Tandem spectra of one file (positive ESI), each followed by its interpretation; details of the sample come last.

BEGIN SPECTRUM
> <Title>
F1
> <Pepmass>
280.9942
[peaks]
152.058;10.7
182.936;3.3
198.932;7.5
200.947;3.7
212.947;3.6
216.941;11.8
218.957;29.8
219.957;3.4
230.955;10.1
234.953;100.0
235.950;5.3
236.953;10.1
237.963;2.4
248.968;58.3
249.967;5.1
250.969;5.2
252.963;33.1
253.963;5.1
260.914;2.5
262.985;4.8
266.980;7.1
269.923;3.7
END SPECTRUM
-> Reads as inorganic or metal-containing ion. Elutes at 21 s.

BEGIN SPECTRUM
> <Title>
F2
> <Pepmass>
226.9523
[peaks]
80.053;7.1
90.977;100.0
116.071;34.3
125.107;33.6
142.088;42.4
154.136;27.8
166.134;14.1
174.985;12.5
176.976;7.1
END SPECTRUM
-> Reads as salt cluster ion (C3H3O6Na4+). This scan alone may not settle the call. Elutes at 15 s.

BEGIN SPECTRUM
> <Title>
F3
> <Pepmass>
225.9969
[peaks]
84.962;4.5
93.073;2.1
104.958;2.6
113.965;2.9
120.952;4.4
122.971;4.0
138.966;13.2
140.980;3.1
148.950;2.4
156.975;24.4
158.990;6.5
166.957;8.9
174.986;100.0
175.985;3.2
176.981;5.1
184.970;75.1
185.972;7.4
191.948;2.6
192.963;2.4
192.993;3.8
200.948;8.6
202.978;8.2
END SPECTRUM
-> Reads as inorganic or metal-containing ion. Elutes at 28 s.

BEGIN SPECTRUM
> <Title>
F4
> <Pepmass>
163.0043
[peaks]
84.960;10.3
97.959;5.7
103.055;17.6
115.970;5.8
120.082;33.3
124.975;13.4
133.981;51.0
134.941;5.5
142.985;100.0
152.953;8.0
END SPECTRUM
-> Reads as inorganic or metal-containing ion. Elutes at 29 s.

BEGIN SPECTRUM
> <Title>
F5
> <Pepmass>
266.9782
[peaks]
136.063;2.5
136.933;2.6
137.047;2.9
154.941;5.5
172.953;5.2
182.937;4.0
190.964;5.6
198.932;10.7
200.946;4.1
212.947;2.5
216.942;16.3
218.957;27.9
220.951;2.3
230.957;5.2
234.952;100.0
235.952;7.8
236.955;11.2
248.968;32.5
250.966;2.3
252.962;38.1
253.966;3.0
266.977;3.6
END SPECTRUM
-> Reads as inorganic or metal-containing ion. Elutes at 20 s.

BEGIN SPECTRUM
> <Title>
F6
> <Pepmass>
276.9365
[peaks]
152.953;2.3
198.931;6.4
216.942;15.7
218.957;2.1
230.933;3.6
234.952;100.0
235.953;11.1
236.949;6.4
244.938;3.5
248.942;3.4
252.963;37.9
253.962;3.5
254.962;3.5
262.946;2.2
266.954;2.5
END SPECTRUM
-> Reads as inorganic or metal-containing ion. Elutes at 23 s.

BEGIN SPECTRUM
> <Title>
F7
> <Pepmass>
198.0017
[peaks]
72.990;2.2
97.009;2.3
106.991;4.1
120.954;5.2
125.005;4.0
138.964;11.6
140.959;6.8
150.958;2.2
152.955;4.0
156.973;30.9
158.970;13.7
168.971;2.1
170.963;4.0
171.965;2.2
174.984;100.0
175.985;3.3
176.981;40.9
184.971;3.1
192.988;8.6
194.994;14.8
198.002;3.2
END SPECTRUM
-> Reads as inorganic or metal-containing ion. Elutes at 24 s.

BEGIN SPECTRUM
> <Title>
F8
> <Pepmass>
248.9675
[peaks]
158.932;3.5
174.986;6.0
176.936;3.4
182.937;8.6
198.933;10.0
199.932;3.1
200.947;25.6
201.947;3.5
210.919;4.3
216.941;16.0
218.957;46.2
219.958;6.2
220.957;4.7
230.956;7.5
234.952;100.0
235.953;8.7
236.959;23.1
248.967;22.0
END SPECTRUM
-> Reads as inorganic or metal-containing ion. Elutes at 21 s.

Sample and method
Species: Mus musculus
Instrument: impact
Preparation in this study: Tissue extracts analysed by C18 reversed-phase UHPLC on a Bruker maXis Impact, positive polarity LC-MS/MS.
Method: C18 RP-UHPLC positive maXis Impact
Treatment: GBS colonization
Material: cervix
Tags: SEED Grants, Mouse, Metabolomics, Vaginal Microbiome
